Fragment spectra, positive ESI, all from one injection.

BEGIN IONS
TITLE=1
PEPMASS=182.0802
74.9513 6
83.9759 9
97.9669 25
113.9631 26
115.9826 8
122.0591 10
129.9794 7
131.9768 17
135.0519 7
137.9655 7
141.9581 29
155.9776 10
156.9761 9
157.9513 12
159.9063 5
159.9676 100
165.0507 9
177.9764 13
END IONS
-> Likely inorganic or metal-containing ion. Retention time: 90 s.

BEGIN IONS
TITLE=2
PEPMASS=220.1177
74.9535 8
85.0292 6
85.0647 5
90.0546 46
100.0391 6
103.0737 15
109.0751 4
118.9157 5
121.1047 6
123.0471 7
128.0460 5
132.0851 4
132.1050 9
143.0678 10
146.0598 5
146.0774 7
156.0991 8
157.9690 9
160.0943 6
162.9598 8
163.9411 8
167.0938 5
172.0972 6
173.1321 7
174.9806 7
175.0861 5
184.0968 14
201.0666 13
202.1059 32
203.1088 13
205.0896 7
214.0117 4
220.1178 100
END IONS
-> Composition C9H18NO5+; not identified further. Retention time: 51 s.

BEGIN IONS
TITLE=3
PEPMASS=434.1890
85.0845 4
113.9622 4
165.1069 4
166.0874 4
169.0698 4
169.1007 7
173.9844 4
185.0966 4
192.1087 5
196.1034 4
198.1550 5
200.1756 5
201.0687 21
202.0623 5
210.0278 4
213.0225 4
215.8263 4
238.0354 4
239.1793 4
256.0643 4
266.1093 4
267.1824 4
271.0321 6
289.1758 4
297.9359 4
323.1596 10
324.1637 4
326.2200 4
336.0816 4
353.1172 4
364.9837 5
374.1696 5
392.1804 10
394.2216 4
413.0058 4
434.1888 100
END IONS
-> Precursor loses C2H4O2 to 374.1696. Low-mass fragments fit 169.1007 C13H13+. Retention time: 43 s.

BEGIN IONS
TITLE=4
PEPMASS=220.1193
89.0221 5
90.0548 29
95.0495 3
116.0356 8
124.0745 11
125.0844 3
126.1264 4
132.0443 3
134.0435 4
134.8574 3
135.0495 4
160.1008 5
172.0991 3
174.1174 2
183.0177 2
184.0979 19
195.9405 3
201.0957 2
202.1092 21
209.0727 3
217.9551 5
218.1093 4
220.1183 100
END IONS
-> Composition C9H18NO5+; not identified further. A better scan would help confirm this. Retention time: 61 s.

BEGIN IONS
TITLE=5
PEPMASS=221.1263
84.0446 7 C4H6NO+
88.0395 22 C3H6NO2+
99.0248 7
110.0628 8
116.0699 19 C5H10NO2+
122.0576 100 C5H9NNaO+
123.0585 15
130.0537 10
131.0394 8
140.0680 8 C5H11NNaO2+
144.0866 5
145.0762 9
160.0391 8
160.0912 5
172.1941 7
180.0663 11
198.9514 6
204.1235 9
END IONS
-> Composition C10H18N2NaO2+; not identified further. A better scan would help confirm this. Retention time: 40 s.

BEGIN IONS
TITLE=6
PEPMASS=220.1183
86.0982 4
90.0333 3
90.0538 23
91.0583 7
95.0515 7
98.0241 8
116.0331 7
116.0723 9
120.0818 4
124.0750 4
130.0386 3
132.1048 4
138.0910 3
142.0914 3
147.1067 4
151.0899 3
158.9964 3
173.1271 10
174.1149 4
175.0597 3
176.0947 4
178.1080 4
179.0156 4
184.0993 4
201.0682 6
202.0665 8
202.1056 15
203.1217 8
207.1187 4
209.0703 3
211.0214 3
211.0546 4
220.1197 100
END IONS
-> Precursor loses C2H2O to 178.1080, C2H7N to 175.0597. Retention time: 52 s.

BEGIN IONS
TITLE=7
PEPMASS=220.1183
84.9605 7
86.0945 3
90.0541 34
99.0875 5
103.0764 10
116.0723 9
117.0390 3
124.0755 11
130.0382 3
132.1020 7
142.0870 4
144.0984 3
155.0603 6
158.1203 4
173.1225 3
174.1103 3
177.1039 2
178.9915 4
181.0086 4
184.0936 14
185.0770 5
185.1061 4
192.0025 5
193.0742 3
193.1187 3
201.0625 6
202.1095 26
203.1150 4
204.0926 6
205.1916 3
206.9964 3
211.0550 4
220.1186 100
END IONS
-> [M+H]+ of C9H17NO5; best candidate, uncertain: pantothenic acid, CC(C)(CO)C(O)C(=O)NCCC(=O)O. Retention time: 53 s.

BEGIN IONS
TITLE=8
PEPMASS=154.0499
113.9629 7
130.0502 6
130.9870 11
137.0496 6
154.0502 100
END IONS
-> Best ion formula, uncertain: C7H8NO3+. Retention time: 48 s.

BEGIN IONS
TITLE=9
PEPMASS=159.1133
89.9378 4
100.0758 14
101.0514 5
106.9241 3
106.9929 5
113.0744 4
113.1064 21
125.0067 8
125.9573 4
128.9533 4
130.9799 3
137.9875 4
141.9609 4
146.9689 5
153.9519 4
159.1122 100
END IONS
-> Composition C7H15N2O2+; not identified further. A better scan would help confirm this. Retention time: 45 s.

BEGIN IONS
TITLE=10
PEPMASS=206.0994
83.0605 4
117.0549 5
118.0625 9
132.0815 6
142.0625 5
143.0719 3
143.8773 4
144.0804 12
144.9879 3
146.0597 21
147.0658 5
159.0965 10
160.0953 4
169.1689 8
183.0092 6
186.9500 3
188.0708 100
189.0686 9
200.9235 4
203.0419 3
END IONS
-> Low-mass fragments fit 144.0804 C10H10N+, 132.0815 C9H10N+. Retention time: 88 s.

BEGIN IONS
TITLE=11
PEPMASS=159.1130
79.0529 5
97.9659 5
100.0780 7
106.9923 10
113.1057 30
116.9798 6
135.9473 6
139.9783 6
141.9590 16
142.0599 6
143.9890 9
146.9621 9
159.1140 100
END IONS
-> Composition C7H15N2O2+; not identified further. A better scan would help confirm this. Retention time: 43 s.

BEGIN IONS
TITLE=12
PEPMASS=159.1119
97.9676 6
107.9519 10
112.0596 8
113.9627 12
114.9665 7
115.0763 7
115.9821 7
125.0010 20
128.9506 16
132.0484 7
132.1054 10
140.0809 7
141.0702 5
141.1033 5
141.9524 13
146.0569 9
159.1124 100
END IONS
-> Best ion formula, uncertain: C7H15N2O2+. A better scan would help confirm this. Retention time: 42 s.

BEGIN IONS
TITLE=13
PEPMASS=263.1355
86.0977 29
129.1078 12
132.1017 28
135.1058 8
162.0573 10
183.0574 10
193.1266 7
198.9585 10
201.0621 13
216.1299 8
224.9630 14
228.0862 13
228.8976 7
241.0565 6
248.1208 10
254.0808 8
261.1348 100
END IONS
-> Best ion formula, uncertain: C12H20N2NaO3+. This ion alone may not settle the call. Retention time: 110 s.

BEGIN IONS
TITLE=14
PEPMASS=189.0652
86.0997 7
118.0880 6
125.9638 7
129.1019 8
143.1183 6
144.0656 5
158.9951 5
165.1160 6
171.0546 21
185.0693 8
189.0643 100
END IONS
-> Precursor loses H2O to 171.0546. Low-mass fragments fit 144.0656 C6H10NO3+. Retention time: 51 s.

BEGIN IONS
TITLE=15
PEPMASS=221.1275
88.0383 10 C3H6NO2+
112.0398 5 C5H6NO2+
116.0726 6
122.0583 100 C5H9NNaO+
123.0596 9
130.0491 44
134.0580 7 C6H9NNaO+
135.1213 8
140.0655 5
145.0799 9
148.0624 7
149.1314 10
202.1083 7
205.0114 4
221.1237 8 C10H18N2NaO2+ (precursor)
END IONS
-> Best ion formula, uncertain: C10H18N2NaO2+. A better scan would help confirm this. Retention time: 39 s.

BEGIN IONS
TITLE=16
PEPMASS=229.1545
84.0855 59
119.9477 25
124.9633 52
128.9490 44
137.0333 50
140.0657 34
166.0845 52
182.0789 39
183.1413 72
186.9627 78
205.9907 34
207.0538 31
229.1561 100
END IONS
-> Composition C11H21N2O3+; not identified further. A better scan would help confirm this. Some main peaks are unassigned, so the spectrum may be mixed. Retention time: 63 s.

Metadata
Sample origin: Homo sapiens
MS platform: maXis impact HD
This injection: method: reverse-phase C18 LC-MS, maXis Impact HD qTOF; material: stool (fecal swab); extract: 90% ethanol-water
Study: American Gut Phase 1 - Metabolomics
